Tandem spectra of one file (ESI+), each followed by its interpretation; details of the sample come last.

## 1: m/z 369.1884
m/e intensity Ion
121.0621 228
123.0411 654
165.0521 286 C7H10NaO3+
179.0685 333
179.1048 237
181.0830 312
183.0630 692
193.0815 219
195.0995 234
209.0783 745
223.0943 389 C10H16NaO4+
237.1100 1000
255.1227 328
295.1511 197
309.1714 183 C17H25O5+ (loss of H5NaO2)
367.1707 208
367.2099 351
369.1868 301 precursor
Call: Ion formula probably C17H30NaO7+. Another ion of the same compound would help confirm this. (p = 0.80). tR 12.3 min.

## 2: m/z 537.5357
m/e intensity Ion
281.2950 154 C18H37N2+
282.2795 1000 C18H36NO+
283.2830 196
284.2855 20
299.3056 193 C18H39N2O+
300.3092 37
537.5335 30 precursor
Call: Tentatively N-[2-(hexadecanoylamino)ethyl]hexadecanamide, CCCCCCCCCCCCCCCC(=O)NCCNC(=O)CCCCCCCCCCCCCCC or a related isomer (C34H68N2O2, [M+H]+). Class: Fatty Acyls. (p = 0.68). tR 11.8 min.
Chance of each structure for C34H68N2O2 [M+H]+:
N-[2-(hexadecanoylamino)ethyl]hexadecanamide, CCCCCCCCCCCCCCCC(=O)NCCNC(=O)CCCCCCCCCCCCCCC, p=68%
not listed, p=32%

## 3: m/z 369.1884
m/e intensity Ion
97.0661 360 C6H9O+
121.0626 239
121.1006 216 C9H13+
123.0412 576
123.0805 1000
123.1179 189 C9H15+
124.0873 332
135.0812 249 C9H11O+
137.0959 341 C9H13O+
139.0773 228
151.0750 201 C9H11O2+
177.0891 279
179.1043 294 C9H16NaO2+
181.0830 255
183.0638 333
209.0759 303
223.0973 200
237.1086 390
Call: C17H30NaO7+; most likely C17H30O7 as [M+Na]+. No structure assigned. A better scan would help confirm this. (p = 0.76). tR 11.3 min.

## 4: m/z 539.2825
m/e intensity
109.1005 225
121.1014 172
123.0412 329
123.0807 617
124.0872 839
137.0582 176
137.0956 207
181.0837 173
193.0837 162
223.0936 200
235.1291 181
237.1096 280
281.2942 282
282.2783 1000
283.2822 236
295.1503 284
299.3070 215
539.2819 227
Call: Fragments with one fitting formula: 121.1014 C9H13+. tR 11.5 min.

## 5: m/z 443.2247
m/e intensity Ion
123.0412 1000
124.0863 246
137.0570 293
177.0883 355 C9H14NaO2+
179.0683 292
181.0850 443
183.0634 502
193.0841 260
197.0789 509
209.0778 353
223.0946 289
235.1313 390
237.1105 642
251.1258 371 C12H20NaO4+
253.1052 355 C11H18NaO5+
255.1205 622
441.2059 211
443.2256 381 precursor
Call: Ion formula probably C20H36NaO9+. A better scan would help confirm this. (p = 0.72). tR 12.1 min.

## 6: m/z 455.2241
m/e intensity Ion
121.0623 283
123.0415 1000
137.0571 332
181.0831 543
183.0627 258
193.0837 548
195.1010 387
197.0787 390
209.0772 604
223.0943 265
237.1109 452
251.0862 241
253.1043 299 C11H18NaO5+
255.1210 360
267.1208 401
325.1612 244
453.2100 261
455.2239 368 precursor
Call: C21H36NaO9+; most likely C21H36O9 as [M+Na]+. No structure assigned. A better scan would help confirm this. (p = 0.79). tR 12.3 min.

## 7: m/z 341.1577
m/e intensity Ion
97.0655 177 C6H9O+
109.1020 276 C8H13+
111.0801 106 C7H11O+
123.0441 300
123.0797 210
125.0219 102
139.0744 120
153.0559 95 C8H9O3+
181.0829 261
183.0630 682
191.0667 158 C9H12NaO3+
193.0831 118
197.0788 146
209.0790 1000
211.0922 113 C9H16NaO4+
255.1169 169
339.1428 116
341.1550 250 precursor
Call: Ion formula probably C15H26NaO7+. The call may need more than this one scan. (p = 0.59). tR 12.1 min.

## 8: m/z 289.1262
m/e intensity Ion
93.0716 53
95.0840 49
99.0456 117 C5H7O2+
109.0994 50
110.0679 57 C3H9N3Na+
121.1010 152 C9H13+
123.0808 53
145.1024 66
159.1165 52
169.0888 62
243.1199 69 C11H16N4NaO+ (loss of CH2O2)
287.1443 44
289.1265 1000 precursor
Call: [M+Na]+ of C12H18N4O3; best candidate, uncertain: 8-Methoxymethyl-3-isobutyl-1-methylxanthine, COCc1nc2c(=O)n(C)c(=O)n(CC(C)C)c2[nH]1. A better scan would help confirm this. (p = 0.56). tR 12.0 min.
Chance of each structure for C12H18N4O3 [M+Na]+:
8-Methoxymethyl-3-isobutyl-1-methylxanthine, COCc1nc2c(=O)n(C)c(=O)n(CC(C)C)c2[nH]1, p=56%
not listed, p=44%

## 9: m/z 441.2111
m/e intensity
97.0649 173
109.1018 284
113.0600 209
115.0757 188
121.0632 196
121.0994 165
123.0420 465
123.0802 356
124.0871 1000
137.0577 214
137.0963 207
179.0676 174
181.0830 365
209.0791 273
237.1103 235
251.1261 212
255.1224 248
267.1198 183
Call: Fragments with one fitting formula: 109.1018 C8H13+. Tentative formulas, best first: C20H34NaO9+ (score 0.10, explains 100%). tR 11.7 min.

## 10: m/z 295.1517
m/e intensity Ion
123.0409 218
123.0800 92
137.0974 77 C9H13O+
163.0746 96 C8H12NaO2+
165.0888 73 C8H14NaO2+
179.0687 982
179.1038 78 C9H16NaO2+
195.0986 244
207.0964 148
221.1173 74 C13H17O3+ (loss of CH7NaO2)
223.0992 110
235.0934 139 C11H16NaO4+ (loss of C3H8O)
237.1106 1000
238.1111 166
249.1115 107 C12H18NaO4+ (loss of C2H6O)
293.1356 306
293.1672 111
295.1514 398
Call: Ion formula probably C14H24NaO5+. (p = 0.80). tR 12.4 min.
Chance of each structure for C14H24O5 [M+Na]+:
1,2-bis[(4S)-2,2-dimethyl-1,3-dioxolan-4-yl]but-3-en-2-ol, C=CC(O)(CC1COC(C)(C)O1)C1COC(C)(C)O1, p=16%
not listed, p=84%

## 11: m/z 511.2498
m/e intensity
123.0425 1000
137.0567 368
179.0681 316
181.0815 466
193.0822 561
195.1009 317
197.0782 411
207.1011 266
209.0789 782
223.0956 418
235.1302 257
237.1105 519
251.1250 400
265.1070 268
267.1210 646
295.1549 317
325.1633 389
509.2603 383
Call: Ion formula probably C22H35N6O8+. The call may need more than this one scan. (p = 0.54). tR 12.3 min.

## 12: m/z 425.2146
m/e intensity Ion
97.0655 200 C6H9O+
109.1018 150 C8H13+
113.0594 141 C6H9O2+
121.0630 163
121.1015 210 C9H13+
123.0414 369
123.0814 573
124.0868 1000
137.0958 159 C9H13O+
179.0671 189
179.1048 176
181.0837 179
195.1004 273
235.1331 177
237.1085 372
295.1517 154
423.1986 147
423.2353 233
Call: Ion formula probably C20H34NaO8+. The call may need more than this one scan. (p = 0.67). tR 11.5 min.

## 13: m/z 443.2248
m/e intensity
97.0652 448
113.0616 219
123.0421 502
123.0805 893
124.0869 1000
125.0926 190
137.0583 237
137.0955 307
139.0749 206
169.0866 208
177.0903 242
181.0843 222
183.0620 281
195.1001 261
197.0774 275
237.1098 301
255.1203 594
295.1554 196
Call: Tentative formulas, best first: C20H36NaO9+ (score 0.12, explains 92%). tR 11.4 min.

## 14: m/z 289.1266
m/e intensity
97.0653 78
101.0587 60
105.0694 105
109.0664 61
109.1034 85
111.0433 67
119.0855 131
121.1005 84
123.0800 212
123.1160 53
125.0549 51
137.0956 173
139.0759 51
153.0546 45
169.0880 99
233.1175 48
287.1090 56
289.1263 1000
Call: Fragments with one fitting formula: 109.0664 C7H9O+. tR 11.4 min.

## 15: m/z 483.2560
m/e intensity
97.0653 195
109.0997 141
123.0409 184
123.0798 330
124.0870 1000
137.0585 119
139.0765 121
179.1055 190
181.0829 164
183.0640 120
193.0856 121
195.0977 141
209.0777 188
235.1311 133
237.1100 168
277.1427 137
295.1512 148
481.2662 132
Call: Tentative formulas, best first: C23H40NaO9+ (score 0.14, explains 96%). tR 11.6 min.

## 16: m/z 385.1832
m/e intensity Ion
123.0420 426
123.0796 209
124.0879 174
137.0588 215
169.0852 117
179.0682 195
179.1057 203
181.0831 289
183.0629 348
193.0855 122
195.0991 113
197.0779 218
209.0813 124
237.1089 158
253.1048 118 C11H18NaO5+
253.1402 116 C12H22NaO4+
255.1208 1000
256.1228 115
Call: Ion formula probably C17H30NaO8+. (p = 0.60). tR 11.9 min.

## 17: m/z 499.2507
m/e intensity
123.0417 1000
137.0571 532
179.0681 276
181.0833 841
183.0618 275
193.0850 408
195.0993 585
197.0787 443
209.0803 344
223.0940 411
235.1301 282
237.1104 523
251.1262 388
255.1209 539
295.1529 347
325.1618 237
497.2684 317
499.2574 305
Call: Tentative formulas, best first: C23H40NaO10+ (score 0.09, explains 96%). tR 12.2 min.

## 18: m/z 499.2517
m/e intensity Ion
97.0652 234 C6H9O+
121.1019 196 C9H13+
123.0416 318
123.0815 565
124.0867 1000
137.0954 218
139.0735 224 C6H12NaO2+
177.0882 217 C9H14NaO2+
179.1063 181 C11H15O2+
181.0837 515
193.0839 282
195.0988 338
197.0771 311
237.1098 394
251.1243 199 C12H20NaO4+
255.1203 300
295.1490 176
367.1685 168
Call: Ion formula probably C23H40NaO10+. (p = 0.56). tR 11.7 min.

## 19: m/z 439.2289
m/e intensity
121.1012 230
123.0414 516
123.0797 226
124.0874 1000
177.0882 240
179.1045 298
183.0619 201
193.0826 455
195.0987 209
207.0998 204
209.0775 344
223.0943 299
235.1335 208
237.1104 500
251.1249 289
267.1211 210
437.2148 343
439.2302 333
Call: No annotation. tR 11.9 min.

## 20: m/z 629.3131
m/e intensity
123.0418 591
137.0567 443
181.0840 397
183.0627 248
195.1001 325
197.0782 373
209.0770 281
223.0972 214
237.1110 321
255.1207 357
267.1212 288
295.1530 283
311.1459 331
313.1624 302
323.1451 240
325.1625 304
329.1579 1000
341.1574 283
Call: Tentative formulas, best first: C29H50NaO13+ (score 0.10, explains 100%). tR 12.1 min.

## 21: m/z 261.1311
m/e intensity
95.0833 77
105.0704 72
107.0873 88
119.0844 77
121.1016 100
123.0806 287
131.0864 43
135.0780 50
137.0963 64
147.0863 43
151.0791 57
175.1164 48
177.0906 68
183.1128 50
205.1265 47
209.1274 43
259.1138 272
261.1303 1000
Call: Ion formula probably C12H21O6+. The call may need more than this one scan. tR 11.4 min.

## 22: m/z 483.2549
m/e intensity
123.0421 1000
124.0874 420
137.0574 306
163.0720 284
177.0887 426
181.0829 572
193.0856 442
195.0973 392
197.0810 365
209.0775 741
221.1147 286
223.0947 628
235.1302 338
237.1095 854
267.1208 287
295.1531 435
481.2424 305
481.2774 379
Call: Tentative formulas, best first: C23H40NaO9+ (score 0.10, explains 95%). tR 12.1 min.

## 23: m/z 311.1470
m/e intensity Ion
121.0642 145
123.0416 562
153.0895 104
163.0728 104 C8H12NaO2+
165.0534 124
179.0700 289
181.0832 1000
183.0621 306
193.0825 125
221.1157 99
237.1090 226
251.0968 103
251.1257 509 C12H20NaO4+ (loss of C2H4O2)
253.1084 132
253.1414 205
309.1328 372
309.1665 390
311.1456 287 precursor
Call: Ion formula probably C14H24NaO6+. The call may need more than this one scan. (p = 0.66). tR 12.4 min.

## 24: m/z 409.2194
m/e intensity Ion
95.0857 192 C7H11+
97.0650 158 C6H9O+
99.0446 157 C5H7O2+
123.0419 154
123.0803 687
124.0869 1000
137.0950 283
177.0901 226
179.0687 170
179.1076 313 C11H15O2+
181.0848 149
209.0790 190
237.1106 291
349.2016 296
351.1751 170 C17H28NaO6+ (loss of C3H6O)
407.2043 189
407.2375 214
409.2209 306 precursor
Call: Ion formula probably C20H34NaO7+. The call may need more than this one scan. (p = 0.68). tR 11.6 min.

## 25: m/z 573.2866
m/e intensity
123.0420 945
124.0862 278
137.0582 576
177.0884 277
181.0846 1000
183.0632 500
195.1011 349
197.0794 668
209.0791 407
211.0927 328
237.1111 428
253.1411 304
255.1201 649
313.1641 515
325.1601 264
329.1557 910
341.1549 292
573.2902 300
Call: Tentative formulas, best first: C26H46NaO12+ (score 0.12, explains 100%). tR 12.1 min.

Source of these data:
Organism or sample type: Homo sapiens
MS platform: maXis
Run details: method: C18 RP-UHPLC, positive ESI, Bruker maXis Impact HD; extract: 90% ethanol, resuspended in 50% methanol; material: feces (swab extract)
Dataset: feeding study
MassIVE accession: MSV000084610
